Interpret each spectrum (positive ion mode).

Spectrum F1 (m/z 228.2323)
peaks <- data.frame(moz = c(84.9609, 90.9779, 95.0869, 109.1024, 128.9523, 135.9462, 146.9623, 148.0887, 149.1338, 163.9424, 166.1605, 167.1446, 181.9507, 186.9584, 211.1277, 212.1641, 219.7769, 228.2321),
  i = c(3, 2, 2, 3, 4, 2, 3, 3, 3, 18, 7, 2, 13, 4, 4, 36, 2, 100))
Tentative composition C14H30NO+. A better scan would help confirm this. Retention 204 s.

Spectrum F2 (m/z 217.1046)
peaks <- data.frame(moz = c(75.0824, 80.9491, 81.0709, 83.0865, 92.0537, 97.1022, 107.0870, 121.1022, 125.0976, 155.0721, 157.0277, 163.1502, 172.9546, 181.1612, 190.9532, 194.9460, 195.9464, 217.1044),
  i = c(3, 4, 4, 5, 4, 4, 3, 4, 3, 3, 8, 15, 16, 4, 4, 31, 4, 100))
Reads as inorganic or metal-containing ion. A better scan would help confirm this. Retention 209 s.

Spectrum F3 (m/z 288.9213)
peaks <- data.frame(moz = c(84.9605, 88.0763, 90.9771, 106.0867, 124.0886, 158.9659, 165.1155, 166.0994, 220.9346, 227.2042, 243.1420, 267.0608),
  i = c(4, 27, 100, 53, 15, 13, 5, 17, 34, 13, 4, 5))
Reads as inorganic or metal-containing ion. Retention 210 s.

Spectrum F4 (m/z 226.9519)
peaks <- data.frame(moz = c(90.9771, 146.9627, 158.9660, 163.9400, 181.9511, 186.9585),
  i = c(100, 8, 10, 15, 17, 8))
Reads as inorganic or metal-containing ion. Retention 211 s.

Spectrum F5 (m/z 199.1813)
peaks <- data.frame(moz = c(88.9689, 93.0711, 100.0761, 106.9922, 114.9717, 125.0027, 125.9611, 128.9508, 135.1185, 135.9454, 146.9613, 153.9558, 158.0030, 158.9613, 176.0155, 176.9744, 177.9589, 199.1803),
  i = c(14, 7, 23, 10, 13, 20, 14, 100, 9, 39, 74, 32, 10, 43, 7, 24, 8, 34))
Tentative composition C11H23N2O+. This ion alone may not settle the call. Some main peaks are unassigned, so the spectrum may be mixed. Retention 215 s.

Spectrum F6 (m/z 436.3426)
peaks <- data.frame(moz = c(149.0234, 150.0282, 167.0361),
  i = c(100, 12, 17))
The ion is C26H46NO4+. A better scan would help confirm this. Retention 217 s.
Ranked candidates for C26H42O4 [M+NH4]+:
Dinonyl phthalate, CCCCCCCCCOC(=O)c1ccccc1C(=O)OCCCCCCCCC 0.22
2-octadecoxycarbonylbenzoic acid, CCCCCCCCCCCCCCCCCCOC(=O)c1ccccc1C(=O)O 0.06
Octyl decyl phthalate, CCCCCCCCCCOC(=O)c1ccccc1C(=O)OCCCCCCCC 0.04
not listed 0.68
Peak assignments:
149.0234: C8H5O3+

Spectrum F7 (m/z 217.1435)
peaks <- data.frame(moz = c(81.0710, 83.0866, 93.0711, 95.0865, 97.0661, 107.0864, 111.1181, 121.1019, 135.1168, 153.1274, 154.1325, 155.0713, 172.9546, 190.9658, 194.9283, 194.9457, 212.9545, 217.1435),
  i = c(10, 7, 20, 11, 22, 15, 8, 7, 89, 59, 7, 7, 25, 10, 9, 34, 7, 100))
[M+H]+ of C11H20O4, probably Undecanedioic acid, O=C(O)CCCCCCCCCC(=O)O. Retention 218 s.
Ranked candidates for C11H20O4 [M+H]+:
Undecanedioic acid, O=C(O)CCCCCCCCCC(=O)O 0.86
not listed 0.14
Peak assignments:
217.1435: C11H21O4+ precursor
155.0713: C8H11O3+ (C3H10O lost)
153.1274: C10H17O+ (CH2O2 + H2O lost)
135.1168: C10H15+ (CH6O4 lost)
121.1019: C9H13+ (C2H8O4 lost)
111.1181: C8H15+
107.0864: C8H11+
97.0661: C6H9O+
95.0865: C7H11+
93.0711: C7H9+
83.0866: C6H11+
81.0710: C6H9+

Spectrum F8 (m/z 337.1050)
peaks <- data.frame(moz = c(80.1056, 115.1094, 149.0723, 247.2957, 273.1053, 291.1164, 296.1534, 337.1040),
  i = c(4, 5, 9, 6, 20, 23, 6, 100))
Tentative composition C16H13N6O3+. A better scan would help confirm this. Retention 218 s.

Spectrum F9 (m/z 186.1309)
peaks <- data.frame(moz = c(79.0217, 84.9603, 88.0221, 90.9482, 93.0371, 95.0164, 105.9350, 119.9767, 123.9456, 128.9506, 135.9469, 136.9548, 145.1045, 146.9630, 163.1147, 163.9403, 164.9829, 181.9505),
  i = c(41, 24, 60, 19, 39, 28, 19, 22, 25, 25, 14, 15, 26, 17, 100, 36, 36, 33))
Tentative composition C10H20NS+. Some main peaks are unassigned, so the spectrum may be mixed. Retention 218 s.

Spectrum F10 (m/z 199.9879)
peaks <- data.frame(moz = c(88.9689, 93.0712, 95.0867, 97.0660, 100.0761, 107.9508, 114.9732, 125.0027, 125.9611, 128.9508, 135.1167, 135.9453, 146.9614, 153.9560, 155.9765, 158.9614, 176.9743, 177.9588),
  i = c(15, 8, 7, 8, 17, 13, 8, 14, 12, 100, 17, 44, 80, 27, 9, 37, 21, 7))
Reads as inorganic or metal-containing ion. Retention 219 s.

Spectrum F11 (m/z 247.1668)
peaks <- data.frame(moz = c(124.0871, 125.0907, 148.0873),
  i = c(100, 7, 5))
Tentative composition C12H19N6+. Retention 221 s.
Peak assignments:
148.0873: C8H10N3+ (C4H9N3 lost)
124.0871: C6H10N3+

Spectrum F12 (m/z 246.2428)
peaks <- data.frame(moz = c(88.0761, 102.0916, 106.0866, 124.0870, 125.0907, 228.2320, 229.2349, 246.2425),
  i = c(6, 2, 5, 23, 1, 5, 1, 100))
The ion is C14H32NO2+. Retention 223 s.

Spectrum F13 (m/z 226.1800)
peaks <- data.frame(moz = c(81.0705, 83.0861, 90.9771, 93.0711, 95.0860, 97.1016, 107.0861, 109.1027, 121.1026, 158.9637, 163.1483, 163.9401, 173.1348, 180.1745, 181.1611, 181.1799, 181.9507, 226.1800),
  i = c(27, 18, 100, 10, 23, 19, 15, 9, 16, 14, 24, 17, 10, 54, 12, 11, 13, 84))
The ion is C13H24NO2+. A better scan would help confirm this. Retention 223 s.
Peak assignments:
226.1800: C13H24NO2+ precursor
180.1745: C12H22N+ (CH2O2 lost)
163.1483: C12H19+ (CH5NO2 lost)
121.1026: C9H13+
107.0861: C8H11+
97.1016: C7H13+
95.0860: C7H11+
93.0711: C7H9+
83.0861: C6H11+
81.0705: C6H9+

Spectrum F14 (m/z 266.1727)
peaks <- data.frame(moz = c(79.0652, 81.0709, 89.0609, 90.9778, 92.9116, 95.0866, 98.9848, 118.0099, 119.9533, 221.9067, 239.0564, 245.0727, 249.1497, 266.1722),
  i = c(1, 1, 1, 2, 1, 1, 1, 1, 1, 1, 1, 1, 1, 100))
Tentative composition C13H25NNaO3+. This ion alone may not settle the call. Retention 225 s.

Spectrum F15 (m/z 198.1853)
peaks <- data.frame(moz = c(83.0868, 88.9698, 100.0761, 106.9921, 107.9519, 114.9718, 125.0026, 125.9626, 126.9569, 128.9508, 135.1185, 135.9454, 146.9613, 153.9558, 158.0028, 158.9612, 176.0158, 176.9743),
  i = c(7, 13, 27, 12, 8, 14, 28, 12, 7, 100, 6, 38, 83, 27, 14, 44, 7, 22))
The ion is C12H24NO+. A better scan would help confirm this. Some main peaks are unassigned, so the spectrum may be mixed. Retention 225 s.

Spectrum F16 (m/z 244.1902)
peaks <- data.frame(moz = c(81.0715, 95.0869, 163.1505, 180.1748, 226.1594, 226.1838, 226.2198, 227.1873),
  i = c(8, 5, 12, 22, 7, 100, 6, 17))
The ion is C13H26NO3+. A better scan would help confirm this. Some main peaks are unassigned, so the spectrum may be mixed. Retention 229 s.

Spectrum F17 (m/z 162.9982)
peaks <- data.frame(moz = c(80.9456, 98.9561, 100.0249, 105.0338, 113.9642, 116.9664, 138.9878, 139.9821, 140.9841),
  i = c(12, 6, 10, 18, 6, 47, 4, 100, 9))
Reads as inorganic or metal-containing ion. Retention 229 s.

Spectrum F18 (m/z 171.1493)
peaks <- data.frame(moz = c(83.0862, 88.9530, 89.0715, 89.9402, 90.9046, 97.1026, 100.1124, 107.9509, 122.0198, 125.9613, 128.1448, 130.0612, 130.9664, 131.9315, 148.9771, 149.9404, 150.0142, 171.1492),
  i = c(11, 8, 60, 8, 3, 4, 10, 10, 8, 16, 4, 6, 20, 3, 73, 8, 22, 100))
The ion is C9H19N2O+. A better scan would help confirm this. Retention 229 s.

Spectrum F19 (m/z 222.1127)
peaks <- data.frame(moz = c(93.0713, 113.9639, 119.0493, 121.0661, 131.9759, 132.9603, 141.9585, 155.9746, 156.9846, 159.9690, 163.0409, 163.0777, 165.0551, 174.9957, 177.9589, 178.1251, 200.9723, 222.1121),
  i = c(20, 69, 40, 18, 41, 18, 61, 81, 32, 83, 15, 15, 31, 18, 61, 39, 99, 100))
The ion is C12H16NO3+. A better scan would help confirm this. Some main peaks are unassigned, so the spectrum may be mixed. Retention 233 s.

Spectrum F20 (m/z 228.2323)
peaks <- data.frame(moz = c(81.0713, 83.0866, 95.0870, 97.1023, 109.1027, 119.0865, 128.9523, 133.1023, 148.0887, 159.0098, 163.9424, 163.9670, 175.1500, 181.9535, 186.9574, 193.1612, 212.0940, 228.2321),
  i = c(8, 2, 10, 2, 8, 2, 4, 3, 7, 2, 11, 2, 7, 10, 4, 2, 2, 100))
The ion is C14H30NO+. A better scan would help confirm this. Retention 236 s.

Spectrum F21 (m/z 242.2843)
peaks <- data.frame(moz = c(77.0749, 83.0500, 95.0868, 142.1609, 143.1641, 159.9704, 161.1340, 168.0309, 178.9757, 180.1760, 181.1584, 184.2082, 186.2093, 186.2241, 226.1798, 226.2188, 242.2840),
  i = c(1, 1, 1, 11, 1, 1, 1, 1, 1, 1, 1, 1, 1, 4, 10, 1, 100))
The ion is C16H36N+. A better scan would help confirm this. Retention 237 s.

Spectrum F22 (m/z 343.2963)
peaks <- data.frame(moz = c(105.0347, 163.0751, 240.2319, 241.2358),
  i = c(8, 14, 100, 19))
Tentative composition C19H39N2O3+. A better scan would help confirm this. Retention 237 s.

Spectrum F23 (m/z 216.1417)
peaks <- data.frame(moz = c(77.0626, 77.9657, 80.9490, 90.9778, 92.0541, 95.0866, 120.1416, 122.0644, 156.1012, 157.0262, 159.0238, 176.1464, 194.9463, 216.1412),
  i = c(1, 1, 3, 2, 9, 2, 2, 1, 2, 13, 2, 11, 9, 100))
Tentative composition C11H22NOS+. A better scan would help confirm this. Retention 237 s.

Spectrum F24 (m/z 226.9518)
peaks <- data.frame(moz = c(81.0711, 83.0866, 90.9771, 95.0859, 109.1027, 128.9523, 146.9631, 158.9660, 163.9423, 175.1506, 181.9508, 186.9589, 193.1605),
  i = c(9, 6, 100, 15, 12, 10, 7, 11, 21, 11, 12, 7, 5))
Reads as inorganic or metal-containing ion. Retention 238 s.

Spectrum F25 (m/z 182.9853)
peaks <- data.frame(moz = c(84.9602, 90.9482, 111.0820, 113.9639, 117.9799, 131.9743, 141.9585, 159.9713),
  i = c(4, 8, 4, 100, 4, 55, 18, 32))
Reads as inorganic or metal-containing ion. Retention 239 s.

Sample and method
Listed for the study as a whole: Homo sapiens, environmental samples
Instrument: Orbitrap (Q-Exactive)
Study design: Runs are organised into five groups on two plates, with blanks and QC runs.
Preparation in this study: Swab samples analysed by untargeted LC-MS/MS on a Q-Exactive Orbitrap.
Material: swab
